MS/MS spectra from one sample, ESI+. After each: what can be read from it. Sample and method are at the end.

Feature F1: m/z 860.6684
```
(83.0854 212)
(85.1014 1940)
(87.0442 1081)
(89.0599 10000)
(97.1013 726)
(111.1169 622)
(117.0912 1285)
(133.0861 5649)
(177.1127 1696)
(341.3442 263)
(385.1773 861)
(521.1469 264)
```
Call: Small ions: 133.0861 C6H13O3+, 117.0912 C6H13O2+, 111.1169 C8H15+, 97.1013 C7H13+, 89.0599 C4H9O2+, 87.0442 C4H7O2+, 85.1014 C6H13+. Elutes at 12.5 min.

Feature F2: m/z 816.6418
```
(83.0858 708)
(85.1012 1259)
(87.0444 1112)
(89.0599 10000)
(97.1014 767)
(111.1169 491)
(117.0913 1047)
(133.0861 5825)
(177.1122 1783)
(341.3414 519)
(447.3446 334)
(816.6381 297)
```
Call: Small ions: 133.0861 C6H13O3+, 117.0913 C6H13O2+, 97.1014 C7H13+, 89.0599 C4H9O2+, 87.0444 C4H7O2+, 85.1012 C6H13+, 83.0858 C6H11+. Elutes at 12.5 min.

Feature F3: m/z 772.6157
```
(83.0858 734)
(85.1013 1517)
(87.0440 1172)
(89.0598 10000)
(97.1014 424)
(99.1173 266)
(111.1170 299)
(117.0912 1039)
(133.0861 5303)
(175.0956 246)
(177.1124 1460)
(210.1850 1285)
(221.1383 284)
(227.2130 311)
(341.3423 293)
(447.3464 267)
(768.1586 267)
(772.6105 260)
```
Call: Small ions: 133.0861 C6H13O3+, 117.0912 C6H13O2+, 89.0598 C4H9O2+, 87.0440 C4H7O2+, 85.1013 C6H13+, 83.0858 C6H11+. Elutes at 12.5 min.

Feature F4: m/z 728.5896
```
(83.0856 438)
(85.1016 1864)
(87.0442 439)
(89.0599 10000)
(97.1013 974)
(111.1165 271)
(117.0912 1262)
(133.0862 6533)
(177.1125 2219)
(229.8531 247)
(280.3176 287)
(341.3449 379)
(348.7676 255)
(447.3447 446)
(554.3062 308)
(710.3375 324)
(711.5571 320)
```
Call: Small ions: 133.0862 C6H13O3+, 117.0912 C6H13O2+, 97.1013 C7H13+, 89.0599 C4H9O2+, 85.1016 C6H13+. Elutes at 12.5 min.

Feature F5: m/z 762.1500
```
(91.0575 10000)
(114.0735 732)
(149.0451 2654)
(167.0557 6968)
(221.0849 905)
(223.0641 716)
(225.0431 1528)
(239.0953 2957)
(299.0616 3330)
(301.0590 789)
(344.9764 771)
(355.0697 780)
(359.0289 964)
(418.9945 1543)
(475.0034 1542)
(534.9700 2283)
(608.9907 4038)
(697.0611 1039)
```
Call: Reads as siloxane background ion. Confidence 0.95. Elutes at 12.5 min.

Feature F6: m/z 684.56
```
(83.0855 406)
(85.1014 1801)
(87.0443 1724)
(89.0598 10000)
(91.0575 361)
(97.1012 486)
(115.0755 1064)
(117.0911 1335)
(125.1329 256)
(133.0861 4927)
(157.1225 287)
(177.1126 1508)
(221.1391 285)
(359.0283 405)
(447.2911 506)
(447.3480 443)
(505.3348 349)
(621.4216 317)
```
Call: Small ions: 133.0861 C6H13O3+, 117.0911 C6H13O2+, 115.0755 C6H11O2+, 89.0598 C4H9O2+, 87.0443 C4H7O2+, 85.1014 C6H13+. Elutes at 12.5 min.

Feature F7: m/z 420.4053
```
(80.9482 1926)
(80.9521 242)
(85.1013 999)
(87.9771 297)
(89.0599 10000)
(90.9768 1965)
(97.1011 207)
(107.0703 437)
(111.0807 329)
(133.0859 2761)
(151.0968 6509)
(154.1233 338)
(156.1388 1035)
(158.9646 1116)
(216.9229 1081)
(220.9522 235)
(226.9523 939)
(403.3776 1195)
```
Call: Small ions: 156.1388 C9H18NO+, 151.0968 C6H15O4+, 133.0859 C6H13O3+, 89.0599 C4H9O2+, 85.1013 C6H13+. Elutes at 12.7 min.

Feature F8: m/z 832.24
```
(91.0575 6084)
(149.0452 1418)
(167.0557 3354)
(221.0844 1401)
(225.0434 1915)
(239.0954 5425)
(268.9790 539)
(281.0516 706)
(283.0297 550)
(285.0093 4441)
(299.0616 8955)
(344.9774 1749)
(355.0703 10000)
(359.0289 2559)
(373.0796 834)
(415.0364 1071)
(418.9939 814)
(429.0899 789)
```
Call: Reads as siloxane background ion. Confidence 0.95. Elutes at 12.8 min.

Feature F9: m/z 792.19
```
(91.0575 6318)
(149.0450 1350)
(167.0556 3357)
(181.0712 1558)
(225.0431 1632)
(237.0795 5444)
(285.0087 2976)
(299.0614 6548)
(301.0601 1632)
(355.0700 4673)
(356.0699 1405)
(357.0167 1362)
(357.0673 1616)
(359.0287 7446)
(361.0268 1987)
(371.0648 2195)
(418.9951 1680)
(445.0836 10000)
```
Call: Reads as siloxane background ion. Confidence 0.95. Elutes at 12.8 min.

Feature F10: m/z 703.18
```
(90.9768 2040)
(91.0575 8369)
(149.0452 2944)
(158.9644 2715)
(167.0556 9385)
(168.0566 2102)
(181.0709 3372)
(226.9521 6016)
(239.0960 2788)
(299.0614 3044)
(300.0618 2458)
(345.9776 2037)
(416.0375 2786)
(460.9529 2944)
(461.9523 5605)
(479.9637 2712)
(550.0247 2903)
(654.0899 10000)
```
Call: No confident match or formula. Elutes at 12.8 min.

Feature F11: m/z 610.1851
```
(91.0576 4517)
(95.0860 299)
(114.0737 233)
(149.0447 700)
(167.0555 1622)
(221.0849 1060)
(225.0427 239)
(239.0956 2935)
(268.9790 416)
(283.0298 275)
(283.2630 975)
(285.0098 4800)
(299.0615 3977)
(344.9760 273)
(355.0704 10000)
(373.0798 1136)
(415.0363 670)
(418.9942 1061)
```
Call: Reads as siloxane background ion. Confidence 0.95. Elutes at 12.9 min.

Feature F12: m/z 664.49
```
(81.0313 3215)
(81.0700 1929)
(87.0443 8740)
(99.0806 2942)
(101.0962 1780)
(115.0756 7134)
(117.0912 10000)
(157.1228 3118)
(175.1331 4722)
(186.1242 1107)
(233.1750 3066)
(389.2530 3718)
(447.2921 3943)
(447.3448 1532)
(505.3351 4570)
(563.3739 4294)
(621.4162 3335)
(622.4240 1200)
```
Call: Small ions: 157.1228 C9H17O2+, 117.0912 C6H13O2+, 115.0756 C6H11O2+, 101.0962 C6H13O+, 99.0806 C6H11O+, 87.0443 C4H7O2+, 81.0700 C6H9+. Elutes at 12.9 min.

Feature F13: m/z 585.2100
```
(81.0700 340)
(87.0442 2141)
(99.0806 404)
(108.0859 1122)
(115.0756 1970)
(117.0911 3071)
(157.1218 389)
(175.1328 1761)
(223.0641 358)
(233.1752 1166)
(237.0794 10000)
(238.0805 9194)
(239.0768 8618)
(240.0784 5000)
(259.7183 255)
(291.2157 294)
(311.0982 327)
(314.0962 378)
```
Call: Small ions: 117.0911 C6H13O2+, 115.0756 C6H11O2+, 87.0442 C4H7O2+. Elutes at 13.0 min.

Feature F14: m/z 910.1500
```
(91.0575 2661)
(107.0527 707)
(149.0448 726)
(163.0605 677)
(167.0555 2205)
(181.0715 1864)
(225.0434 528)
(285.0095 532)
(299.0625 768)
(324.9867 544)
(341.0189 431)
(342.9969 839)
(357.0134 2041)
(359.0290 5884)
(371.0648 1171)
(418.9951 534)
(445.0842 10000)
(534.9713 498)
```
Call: Small ions: 163.0605 C6H11O5+, 149.0448 C5H9O5+. Elutes at 13.0 min.

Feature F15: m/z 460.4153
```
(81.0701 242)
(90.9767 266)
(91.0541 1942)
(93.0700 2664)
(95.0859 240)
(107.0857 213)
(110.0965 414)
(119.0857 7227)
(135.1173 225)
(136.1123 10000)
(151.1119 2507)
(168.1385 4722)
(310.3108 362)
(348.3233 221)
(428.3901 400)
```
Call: Small ions: 168.1385 C10H18NO+, 151.1119 C10H15O+, 136.1123 C9H14N+, 119.0857 C9H11+, 93.0700 C7H9+, 91.0541 C7H7+. Elutes at 13.0 min.

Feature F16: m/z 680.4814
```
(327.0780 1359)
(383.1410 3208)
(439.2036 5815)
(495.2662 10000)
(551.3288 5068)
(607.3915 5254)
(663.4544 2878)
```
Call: No confident match or formula. Elutes at 13.0 min.

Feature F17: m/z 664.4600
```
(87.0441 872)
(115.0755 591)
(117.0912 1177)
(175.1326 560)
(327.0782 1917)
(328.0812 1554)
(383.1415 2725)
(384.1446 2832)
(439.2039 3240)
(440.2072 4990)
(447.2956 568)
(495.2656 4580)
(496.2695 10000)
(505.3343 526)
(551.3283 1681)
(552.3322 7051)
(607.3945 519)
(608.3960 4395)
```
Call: Small ions: 117.0912 C6H13O2+, 115.0755 C6H11O2+, 87.0441 C4H7O2+. Elutes at 13.1 min.

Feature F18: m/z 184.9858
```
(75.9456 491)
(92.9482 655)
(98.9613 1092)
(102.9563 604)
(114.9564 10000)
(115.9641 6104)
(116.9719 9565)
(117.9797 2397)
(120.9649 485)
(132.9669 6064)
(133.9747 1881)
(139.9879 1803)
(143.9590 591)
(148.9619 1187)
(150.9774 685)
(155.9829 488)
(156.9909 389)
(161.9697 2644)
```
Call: Reads as inorganic or metal-containing ion. Confidence 0.80. Elutes at 13.1 min.

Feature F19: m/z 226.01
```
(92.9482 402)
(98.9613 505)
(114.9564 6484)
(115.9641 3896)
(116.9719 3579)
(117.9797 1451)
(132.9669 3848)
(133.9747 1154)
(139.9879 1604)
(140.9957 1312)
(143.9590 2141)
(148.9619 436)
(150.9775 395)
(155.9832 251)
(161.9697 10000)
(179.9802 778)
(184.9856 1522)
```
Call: Reads as inorganic or metal-containing ion. Confidence 0.80. Elutes at 13.1 min.

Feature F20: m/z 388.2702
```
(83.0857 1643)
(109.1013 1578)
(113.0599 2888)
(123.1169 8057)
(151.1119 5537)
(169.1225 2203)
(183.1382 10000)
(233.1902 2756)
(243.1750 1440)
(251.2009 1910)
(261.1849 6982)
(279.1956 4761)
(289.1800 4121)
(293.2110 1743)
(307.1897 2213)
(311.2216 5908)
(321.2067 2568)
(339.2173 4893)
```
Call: Small ions: 169.1225 C10H17O2+, 151.1119 C10H15O+, 123.1169 C9H15+, 113.0599 C6H9O2+, 109.1013 C8H13+, 83.0857 C6H11+. Elutes at 13.1 min.

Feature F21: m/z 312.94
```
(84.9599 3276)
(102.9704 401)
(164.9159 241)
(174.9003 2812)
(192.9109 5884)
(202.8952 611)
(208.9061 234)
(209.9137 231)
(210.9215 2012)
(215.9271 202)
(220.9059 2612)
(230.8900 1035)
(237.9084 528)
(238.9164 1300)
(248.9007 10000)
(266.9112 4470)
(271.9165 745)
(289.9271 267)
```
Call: Reads as inorganic or metal-containing ion. Confidence 0.80. Elutes at 13.2 min.

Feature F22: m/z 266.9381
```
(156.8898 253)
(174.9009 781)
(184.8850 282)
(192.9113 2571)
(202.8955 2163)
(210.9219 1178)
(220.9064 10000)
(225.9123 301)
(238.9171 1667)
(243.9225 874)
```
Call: Reads as inorganic or metal-containing ion. Confidence 0.80. Elutes at 13.2 min.

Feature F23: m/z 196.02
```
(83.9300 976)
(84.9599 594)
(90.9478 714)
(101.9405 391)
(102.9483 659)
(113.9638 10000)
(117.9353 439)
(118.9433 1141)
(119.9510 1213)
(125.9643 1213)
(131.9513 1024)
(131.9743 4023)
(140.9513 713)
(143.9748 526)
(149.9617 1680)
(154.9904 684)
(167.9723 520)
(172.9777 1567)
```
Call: Reads as inorganic or metal-containing ion. Confidence 0.80. Elutes at 13.2 min.

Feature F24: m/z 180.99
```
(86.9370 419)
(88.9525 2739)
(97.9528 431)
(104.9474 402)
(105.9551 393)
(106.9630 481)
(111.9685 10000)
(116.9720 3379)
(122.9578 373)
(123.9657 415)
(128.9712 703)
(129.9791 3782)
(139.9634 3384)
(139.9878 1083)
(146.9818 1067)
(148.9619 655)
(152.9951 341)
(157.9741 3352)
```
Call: Reads as inorganic or metal-containing ion. Confidence 0.80. Elutes at 13.2 min.

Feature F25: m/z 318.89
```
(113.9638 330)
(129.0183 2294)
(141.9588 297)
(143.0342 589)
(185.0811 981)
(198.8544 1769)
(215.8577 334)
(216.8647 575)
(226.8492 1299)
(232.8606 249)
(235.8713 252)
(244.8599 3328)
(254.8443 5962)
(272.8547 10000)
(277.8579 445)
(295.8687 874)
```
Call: Reads as inorganic or metal-containing ion. Confidence 0.80. Elutes at 13.2 min.

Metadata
Source given for the study: environmental samples
MS platform: Q Exactive
Study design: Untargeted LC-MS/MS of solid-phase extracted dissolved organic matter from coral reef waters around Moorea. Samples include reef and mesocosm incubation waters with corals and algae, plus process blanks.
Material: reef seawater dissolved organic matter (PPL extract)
Setting: coral reef, Moorea
Extract: solid-phase extraction (PPL)
Data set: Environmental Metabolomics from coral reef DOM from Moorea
